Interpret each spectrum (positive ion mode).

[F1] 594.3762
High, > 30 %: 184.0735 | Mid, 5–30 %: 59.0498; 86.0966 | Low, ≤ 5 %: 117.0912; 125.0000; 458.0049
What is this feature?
Probably PC 21:1;O, C29H57NO9P, as [M]+. tR 6.6 min.
Peaks:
184.0735 C5H15NO4P+
86.0966 C5H12N+
59.0498 C3H7O+

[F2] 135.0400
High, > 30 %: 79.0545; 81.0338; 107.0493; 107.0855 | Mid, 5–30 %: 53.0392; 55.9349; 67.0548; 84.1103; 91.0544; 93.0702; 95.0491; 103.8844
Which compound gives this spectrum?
Fragments with one fitting formula: 95.0491 C6H7O+, 81.0338 C5H5O+, 79.0545 C6H7+. tR 3.3 min.

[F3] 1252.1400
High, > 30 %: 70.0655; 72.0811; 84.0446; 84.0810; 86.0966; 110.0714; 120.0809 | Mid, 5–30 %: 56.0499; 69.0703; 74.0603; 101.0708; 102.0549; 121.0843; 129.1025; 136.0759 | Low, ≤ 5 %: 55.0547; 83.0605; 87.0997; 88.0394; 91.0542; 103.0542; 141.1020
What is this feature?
Fragments with one fitting formula: 136.0759 C8H10NO+, 129.1025 C6H13N2O+, 120.0809 C8H10N+, 110.0714 C5H8N3+, 102.0549 C4H8NO2+, 101.0708 C4H9N2O+, 86.0966 C5H12N+, 84.0810 C5H10N+, 84.0446 C4H6NO+, 74.0603 C3H8NO+, 72.0811 C4H10N+, 70.0655 C4H8N+, 69.0703 C5H9+, 56.0499 C3H6N+. Commonly read as 136.0759 (tyrosine immonium), 120.0809 (phenylalanine immonium), 110.0714 (histidine immonium), though other structures fit. tR 4.5 min.

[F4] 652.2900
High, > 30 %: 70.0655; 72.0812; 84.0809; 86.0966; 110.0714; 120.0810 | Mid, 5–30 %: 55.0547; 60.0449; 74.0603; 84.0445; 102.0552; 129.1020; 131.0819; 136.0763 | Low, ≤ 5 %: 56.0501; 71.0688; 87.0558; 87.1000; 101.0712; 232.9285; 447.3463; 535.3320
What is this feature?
Fragments with one fitting formula: 136.0763 C8H10NO+, 131.0819 C5H11N2O2+, 129.1020 C6H13N2O+, 120.0810 C8H10N+, 110.0714 C5H8N3+, 102.0552 C4H8NO2+, 86.0966 C5H12N+, 84.0809 C5H10N+, 84.0445 C4H6NO+, 74.0603 C3H8NO+, 72.0812 C4H10N+, 70.0655 C4H8N+, 60.0449 C2H6NO+, 55.0547 C4H7+. Commonly read as 120.0810 (phenylalanine immonium), 110.0714 (histidine immonium), 86.0966 (leucine or isoleucine immonium), though other structures fit. tR 12.0 min.

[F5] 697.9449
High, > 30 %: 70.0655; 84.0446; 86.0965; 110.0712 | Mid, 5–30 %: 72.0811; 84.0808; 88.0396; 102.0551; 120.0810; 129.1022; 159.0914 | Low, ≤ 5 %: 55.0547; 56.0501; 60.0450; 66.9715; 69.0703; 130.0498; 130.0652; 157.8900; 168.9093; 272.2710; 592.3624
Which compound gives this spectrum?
Fragments with one fitting formula: 159.0914 C10H11N2+, 129.1022 C6H13N2O+, 120.0810 C8H10N+, 110.0712 C5H8N3+, 102.0551 C4H8NO2+, 88.0396 C3H6NO2+, 86.0965 C5H12N+, 84.0808 C5H10N+, 84.0446 C4H6NO+, 72.0811 C4H10N+, 70.0655 C4H8N+. Commonly read as 120.0810 (phenylalanine immonium), 110.0712 (histidine immonium), 86.0965 (leucine or isoleucine immonium), though other structures fit. tR 5.2 min.

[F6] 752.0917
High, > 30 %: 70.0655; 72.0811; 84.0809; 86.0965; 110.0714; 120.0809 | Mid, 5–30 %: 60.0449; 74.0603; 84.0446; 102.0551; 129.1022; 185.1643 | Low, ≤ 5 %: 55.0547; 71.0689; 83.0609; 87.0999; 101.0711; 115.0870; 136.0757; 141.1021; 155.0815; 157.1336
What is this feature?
Fragments with one fitting formula: 129.1022 C6H13N2O+, 120.0809 C8H10N+, 110.0714 C5H8N3+, 102.0551 C4H8NO2+, 86.0965 C5H12N+, 84.0809 C5H10N+, 84.0446 C4H6NO+, 74.0603 C3H8NO+, 72.0811 C4H10N+, 70.0655 C4H8N+, 60.0449 C2H6NO+. Commonly read as 120.0809 (phenylalanine immonium), 110.0714 (histidine immonium), 86.0965 (leucine or isoleucine immonium), though other structures fit. tR 4.5 min.

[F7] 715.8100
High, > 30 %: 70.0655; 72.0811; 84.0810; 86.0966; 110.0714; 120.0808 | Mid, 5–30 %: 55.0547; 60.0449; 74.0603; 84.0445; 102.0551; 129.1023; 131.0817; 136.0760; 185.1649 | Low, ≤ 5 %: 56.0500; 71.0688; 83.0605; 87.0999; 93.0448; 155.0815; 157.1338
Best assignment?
Fragments with one fitting formula: 136.0760 C8H10NO+, 131.0817 C5H11N2O2+, 129.1023 C6H13N2O+, 120.0808 C8H10N+, 110.0714 C5H8N3+, 102.0551 C4H8NO2+, 86.0966 C5H12N+, 84.0810 C5H10N+, 84.0445 C4H6NO+, 74.0603 C3H8NO+, 72.0811 C4H10N+, 70.0655 C4H8N+, 60.0449 C2H6NO+, 55.0547 C4H7+. Commonly read as 120.0808 (phenylalanine immonium), 110.0714 (histidine immonium), 86.0966 (leucine or isoleucine immonium), though other structures fit. tR 4.4 min.

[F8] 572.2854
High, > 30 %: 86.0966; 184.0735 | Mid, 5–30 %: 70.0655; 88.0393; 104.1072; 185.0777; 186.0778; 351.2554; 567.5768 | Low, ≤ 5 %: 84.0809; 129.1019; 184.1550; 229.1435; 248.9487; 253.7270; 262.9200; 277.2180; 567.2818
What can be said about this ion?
Fragments with one fitting formula: 104.1072 C5H14NO+, 88.0393 C3H6NO2+, 86.0966 C5H12N+, 70.0655 C4H8N+. tR 3.7 min.

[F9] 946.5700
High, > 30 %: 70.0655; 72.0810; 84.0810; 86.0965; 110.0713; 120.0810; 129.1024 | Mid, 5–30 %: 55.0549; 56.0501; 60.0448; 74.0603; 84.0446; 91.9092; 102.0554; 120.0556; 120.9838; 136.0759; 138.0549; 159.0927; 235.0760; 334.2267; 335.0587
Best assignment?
Fragments with one fitting formula: 138.0549 C7H8NO2+, 136.0759 C8H10NO+, 129.1024 C6H13N2O+, 120.0810 C8H10N+, 120.0556 C6H6N3+, 110.0713 C5H8N3+, 102.0554 C4H8NO2+, 86.0965 C5H12N+, 84.0810 C5H10N+, 84.0446 C4H6NO+, 74.0603 C3H8NO+, 72.0810 C4H10N+, 70.0655 C4H8N+, 60.0448 C2H6NO+. Commonly read as 120.0810 (phenylalanine immonium), 110.0713 (histidine immonium), 86.0965 (leucine or isoleucine immonium), though other structures fit. tR 5.1 min.

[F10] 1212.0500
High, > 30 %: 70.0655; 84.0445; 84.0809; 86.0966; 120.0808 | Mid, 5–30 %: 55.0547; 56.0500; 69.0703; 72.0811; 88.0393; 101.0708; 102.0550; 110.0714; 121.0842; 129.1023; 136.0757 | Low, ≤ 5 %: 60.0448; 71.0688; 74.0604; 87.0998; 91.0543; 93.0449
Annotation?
Fragments with one fitting formula: 136.0757 C8H10NO+, 129.1023 C6H13N2O+, 120.0808 C8H10N+, 110.0714 C5H8N3+, 102.0550 C4H8NO2+, 101.0708 C4H9N2O+, 88.0393 C3H6NO2+, 86.0966 C5H12N+, 84.0809 C5H10N+, 84.0445 C4H6NO+, 72.0811 C4H10N+, 70.0655 C4H8N+, 69.0703 C5H9+, 56.0500 C3H6N+, 55.0547 C4H7+. Commonly read as 120.0808 (phenylalanine immonium), 110.0714 (histidine immonium), 86.0966 (leucine or isoleucine immonium), though other structures fit. tR 4.5 min.

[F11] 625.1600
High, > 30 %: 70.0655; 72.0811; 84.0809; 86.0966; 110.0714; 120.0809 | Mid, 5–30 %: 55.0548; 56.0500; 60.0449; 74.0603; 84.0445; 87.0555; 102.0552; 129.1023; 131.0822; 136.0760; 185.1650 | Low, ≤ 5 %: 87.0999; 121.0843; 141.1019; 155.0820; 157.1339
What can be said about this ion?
Fragments with one fitting formula: 136.0760 C8H10NO+, 129.1023 C6H13N2O+, 120.0809 C8H10N+, 110.0714 C5H8N3+, 102.0552 C4H8NO2+, 87.0555 C3H7N2O+, 86.0966 C5H12N+, 84.0809 C5H10N+, 84.0445 C4H6NO+, 74.0603 C3H8NO+, 72.0811 C4H10N+, 70.0655 C4H8N+, 60.0449 C2H6NO+, 56.0500 C3H6N+, 55.0548 C4H7+. Commonly read as 120.0809 (phenylalanine immonium), 110.0714 (histidine immonium), 86.0966 (leucine or isoleucine immonium), though other structures fit. tR 4.5 min.

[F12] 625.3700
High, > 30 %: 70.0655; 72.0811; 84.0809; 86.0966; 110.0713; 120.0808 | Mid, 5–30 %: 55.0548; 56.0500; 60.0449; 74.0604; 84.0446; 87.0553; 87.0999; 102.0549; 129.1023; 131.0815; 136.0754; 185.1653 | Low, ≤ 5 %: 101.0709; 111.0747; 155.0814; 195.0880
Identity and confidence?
Fragments with one fitting formula: 136.0754 C8H10NO+, 131.0815 C5H11N2O2+, 129.1023 C6H13N2O+, 120.0808 C8H10N+, 110.0713 C5H8N3+, 102.0549 C4H8NO2+, 87.0553 C3H7N2O+, 86.0966 C5H12N+, 84.0809 C5H10N+, 84.0446 C4H6NO+, 74.0604 C3H8NO+, 72.0811 C4H10N+, 70.0655 C4H8N+, 60.0449 C2H6NO+, 56.0500 C3H6N+, 55.0548 C4H7+. Commonly read as 120.0808 (phenylalanine immonium), 110.0713 (histidine immonium), 86.0966 (leucine or isoleucine immonium), though other structures fit. tR 4.5 min.

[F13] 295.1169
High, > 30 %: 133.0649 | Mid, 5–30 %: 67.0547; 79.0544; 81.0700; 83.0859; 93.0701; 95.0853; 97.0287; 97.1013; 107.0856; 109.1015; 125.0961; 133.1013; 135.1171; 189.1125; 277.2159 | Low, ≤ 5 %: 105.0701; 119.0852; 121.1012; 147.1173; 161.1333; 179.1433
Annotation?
Ion formula probably C15H19O6+. This scan alone may not settle the call. tR 5.6 min.
Peaks:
179.1433 C12H19O+
161.1333 C12H17+
147.1173 C11H15+
135.1171 C10H15+
133.1013 C10H13+
133.0649 C9H9O+
125.0961 C8H13O+
121.1012 C9H13+
119.0852 C9H11+
109.1015 C8H13+
107.0856 C8H11+
105.0701 C8H9+
97.1013 C7H13+
97.0287 C5H5O2+
95.0853 C7H11+
93.0701 C7H9+
83.0859 C6H11+
81.0700 C6H9+
79.0544 C6H7+
67.0547 C5H7+

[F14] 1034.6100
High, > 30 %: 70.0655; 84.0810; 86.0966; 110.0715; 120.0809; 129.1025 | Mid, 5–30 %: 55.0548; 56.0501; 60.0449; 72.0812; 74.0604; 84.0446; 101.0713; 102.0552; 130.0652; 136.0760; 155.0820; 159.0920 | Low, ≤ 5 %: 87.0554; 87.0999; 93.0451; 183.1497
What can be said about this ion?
Fragments with one fitting formula: 159.0920 C10H11N2+, 155.0820 C7H11N2O2+, 136.0760 C8H10NO+, 130.0652 C9H8N+, 129.1025 C6H13N2O+, 120.0809 C8H10N+, 110.0715 C5H8N3+, 102.0552 C4H8NO2+, 101.0713 C4H9N2O+, 86.0966 C5H12N+, 84.0810 C5H10N+, 84.0446 C4H6NO+, 74.0604 C3H8NO+, 72.0812 C4H10N+, 70.0655 C4H8N+, 60.0449 C2H6NO+, 55.0548 C4H7+. Commonly read as 136.0760 (tyrosine immonium), 120.0809 (phenylalanine immonium), 110.0715 (histidine immonium), though other structures fit. tR 4.7 min.

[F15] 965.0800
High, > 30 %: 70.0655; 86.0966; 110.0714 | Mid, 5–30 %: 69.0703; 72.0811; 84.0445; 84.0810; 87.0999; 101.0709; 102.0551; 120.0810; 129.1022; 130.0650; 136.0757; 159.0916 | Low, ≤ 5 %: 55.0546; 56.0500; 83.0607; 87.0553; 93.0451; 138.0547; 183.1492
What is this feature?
Fragments with one fitting formula: 159.0916 C10H11N2+, 136.0757 C8H10NO+, 130.0650 C9H8N+, 129.1022 C6H13N2O+, 120.0810 C8H10N+, 110.0714 C5H8N3+, 102.0551 C4H8NO2+, 101.0709 C4H9N2O+, 86.0966 C5H12N+, 84.0810 C5H10N+, 84.0445 C4H6NO+, 72.0811 C4H10N+, 70.0655 C4H8N+, 69.0703 C5H9+. Commonly read as 120.0810 (phenylalanine immonium), 110.0714 (histidine immonium), 86.0966 (leucine or isoleucine immonium), though other structures fit. tR 5.1 min.

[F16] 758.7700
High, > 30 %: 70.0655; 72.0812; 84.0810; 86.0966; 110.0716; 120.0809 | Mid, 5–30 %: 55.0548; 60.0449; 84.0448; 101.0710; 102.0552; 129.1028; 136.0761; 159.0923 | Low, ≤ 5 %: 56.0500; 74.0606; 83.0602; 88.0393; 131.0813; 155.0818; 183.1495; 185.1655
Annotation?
Fragments with one fitting formula: 159.0923 C10H11N2+, 136.0761 C8H10NO+, 129.1028 C6H13N2O+, 120.0809 C8H10N+, 110.0716 C5H8N3+, 102.0552 C4H8NO2+, 101.0710 C4H9N2O+, 86.0966 C5H12N+, 84.0810 C5H10N+, 84.0448 C4H6NO+, 72.0812 C4H10N+, 70.0655 C4H8N+, 60.0449 C2H6NO+, 55.0548 C4H7+. Commonly read as 120.0809 (phenylalanine immonium), 110.0716 (histidine immonium), 86.0966 (leucine or isoleucine immonium), though other structures fit. tR 4.6 min.

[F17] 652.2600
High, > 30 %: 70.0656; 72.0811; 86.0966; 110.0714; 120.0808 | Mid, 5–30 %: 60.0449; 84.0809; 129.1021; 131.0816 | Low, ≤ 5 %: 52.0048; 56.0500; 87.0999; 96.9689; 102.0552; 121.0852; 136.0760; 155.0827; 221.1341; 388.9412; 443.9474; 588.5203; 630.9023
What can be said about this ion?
Fragments with one fitting formula: 131.0816 C5H11N2O2+, 129.1021 C6H13N2O+, 120.0808 C8H10N+, 110.0714 C5H8N3+, 86.0966 C5H12N+, 84.0809 C5H10N+, 72.0811 C4H10N+, 70.0656 C4H8N+, 60.0449 C2H6NO+. Commonly read as 120.0808 (phenylalanine immonium), 110.0714 (histidine immonium), 86.0966 (leucine or isoleucine immonium), though other structures fit. tR 12.0 min.

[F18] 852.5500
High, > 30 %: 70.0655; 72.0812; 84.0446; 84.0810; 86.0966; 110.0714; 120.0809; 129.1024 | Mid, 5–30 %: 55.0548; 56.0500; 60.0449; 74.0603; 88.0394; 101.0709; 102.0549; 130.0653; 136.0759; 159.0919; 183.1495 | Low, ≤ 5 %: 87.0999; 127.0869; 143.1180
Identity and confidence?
Fragments with one fitting formula: 159.0919 C10H11N2+, 136.0759 C8H10NO+, 130.0653 C9H8N+, 129.1024 C6H13N2O+, 120.0809 C8H10N+, 110.0714 C5H8N3+, 102.0549 C4H8NO2+, 101.0709 C4H9N2O+, 88.0394 C3H6NO2+, 86.0966 C5H12N+, 84.0810 C5H10N+, 84.0446 C4H6NO+, 74.0603 C3H8NO+, 72.0812 C4H10N+, 70.0655 C4H8N+, 60.0449 C2H6NO+, 56.0500 C3H6N+, 55.0548 C4H7+. Commonly read as 159.0919 (tryptophan immonium), 136.0759 (tyrosine immonium), 120.0809 (phenylalanine immonium), though other structures fit. tR 4.7 min.

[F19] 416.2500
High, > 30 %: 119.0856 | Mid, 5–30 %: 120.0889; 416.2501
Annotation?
Fragments with one fitting formula: 119.0856 C9H11+. tR 5.6 min.

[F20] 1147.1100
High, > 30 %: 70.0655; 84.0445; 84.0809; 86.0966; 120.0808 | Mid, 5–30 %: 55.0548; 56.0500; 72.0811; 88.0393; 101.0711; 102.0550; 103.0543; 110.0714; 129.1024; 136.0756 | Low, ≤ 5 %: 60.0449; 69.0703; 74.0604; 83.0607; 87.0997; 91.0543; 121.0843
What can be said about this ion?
Fragments with one fitting formula: 136.0756 C8H10NO+, 129.1024 C6H13N2O+, 120.0808 C8H10N+, 110.0714 C5H8N3+, 103.0543 C8H7+, 102.0550 C4H8NO2+, 101.0711 C4H9N2O+, 88.0393 C3H6NO2+, 86.0966 C5H12N+, 84.0809 C5H10N+, 84.0445 C4H6NO+, 72.0811 C4H10N+, 70.0655 C4H8N+, 56.0500 C3H6N+, 55.0548 C4H7+. Commonly read as 136.0756 (tyrosine immonium), 120.0808 (phenylalanine immonium), 110.0714 (histidine immonium), though other structures fit. tR 4.6 min.

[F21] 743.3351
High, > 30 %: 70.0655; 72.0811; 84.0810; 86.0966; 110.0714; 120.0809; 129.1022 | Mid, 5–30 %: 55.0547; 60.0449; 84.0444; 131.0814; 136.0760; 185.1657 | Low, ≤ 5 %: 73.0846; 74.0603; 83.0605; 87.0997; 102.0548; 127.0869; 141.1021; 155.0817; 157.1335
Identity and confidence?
Fragments with one fitting formula: 136.0760 C8H10NO+, 131.0814 C5H11N2O2+, 129.1022 C6H13N2O+, 120.0809 C8H10N+, 110.0714 C5H8N3+, 86.0966 C5H12N+, 84.0810 C5H10N+, 84.0444 C4H6NO+, 72.0811 C4H10N+, 70.0655 C4H8N+, 60.0449 C2H6NO+, 55.0547 C4H7+. Commonly read as 120.0809 (phenylalanine immonium), 110.0714 (histidine immonium), 86.0966 (leucine or isoleucine immonium), though other structures fit. tR 4.5 min.

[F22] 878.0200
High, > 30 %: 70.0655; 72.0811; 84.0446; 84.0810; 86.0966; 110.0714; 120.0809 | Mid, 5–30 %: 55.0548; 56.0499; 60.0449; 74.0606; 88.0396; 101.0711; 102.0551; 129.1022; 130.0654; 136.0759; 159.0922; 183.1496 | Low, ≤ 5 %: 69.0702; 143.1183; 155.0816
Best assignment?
Fragments with one fitting formula: 159.0922 C10H11N2+, 136.0759 C8H10NO+, 130.0654 C9H8N+, 129.1022 C6H13N2O+, 120.0809 C8H10N+, 110.0714 C5H8N3+, 102.0551 C4H8NO2+, 101.0711 C4H9N2O+, 88.0396 C3H6NO2+, 86.0966 C5H12N+, 84.0810 C5H10N+, 84.0446 C4H6NO+, 74.0606 C3H8NO+, 72.0811 C4H10N+, 70.0655 C4H8N+, 60.0449 C2H6NO+, 56.0499 C3H6N+, 55.0548 C4H7+. Commonly read as 120.0809 (phenylalanine immonium), 110.0714 (histidine immonium), 86.0966 (leucine or isoleucine immonium), though other structures fit. tR 11.9 min.

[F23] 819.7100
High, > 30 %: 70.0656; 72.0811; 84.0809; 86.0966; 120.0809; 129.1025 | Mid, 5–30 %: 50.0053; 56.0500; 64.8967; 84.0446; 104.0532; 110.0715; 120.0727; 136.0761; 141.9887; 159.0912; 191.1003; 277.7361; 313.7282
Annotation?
Fragments with one fitting formula: 136.0761 C8H10NO+, 129.1025 C6H13N2O+, 120.0809 C8H10N+, 110.0715 C5H8N3+, 86.0966 C5H12N+, 84.0809 C5H10N+, 84.0446 C4H6NO+, 72.0811 C4H10N+, 70.0656 C4H8N+, 56.0500 C3H6N+. Commonly read as 120.0809 (phenylalanine immonium), 110.0715 (histidine immonium), 86.0966 (leucine or isoleucine immonium), though other structures fit. tR 5.4 min.

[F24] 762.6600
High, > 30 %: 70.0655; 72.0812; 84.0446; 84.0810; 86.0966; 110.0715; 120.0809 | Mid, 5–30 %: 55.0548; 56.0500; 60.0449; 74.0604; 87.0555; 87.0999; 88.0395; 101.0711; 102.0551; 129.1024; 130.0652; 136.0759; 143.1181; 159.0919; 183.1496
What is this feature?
Fragments with one fitting formula: 159.0919 C10H11N2+, 143.1181 C7H15N2O+, 136.0759 C8H10NO+, 130.0652 C9H8N+, 129.1024 C6H13N2O+, 120.0809 C8H10N+, 110.0715 C5H8N3+, 102.0551 C4H8NO2+, 101.0711 C4H9N2O+, 88.0395 C3H6NO2+, 87.0555 C3H7N2O+, 86.0966 C5H12N+, 84.0810 C5H10N+, 84.0446 C4H6NO+, 74.0604 C3H8NO+, 72.0812 C4H10N+, 70.0655 C4H8N+, 60.0449 C2H6NO+, 56.0500 C3H6N+, 55.0548 C4H7+. Commonly read as 159.0919 (tryptophan immonium), 136.0759 (tyrosine immonium), 120.0809 (phenylalanine immonium), though other structures fit. tR 4.7 min.

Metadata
Organism or sample type: Mus musculus
Instrument: Q Exactive
Preparation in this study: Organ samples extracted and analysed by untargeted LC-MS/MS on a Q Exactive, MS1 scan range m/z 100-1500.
Material: blood
Sex: female
Project: ABX 3D Mouse Plates 22-28
Tags: 3DMouse
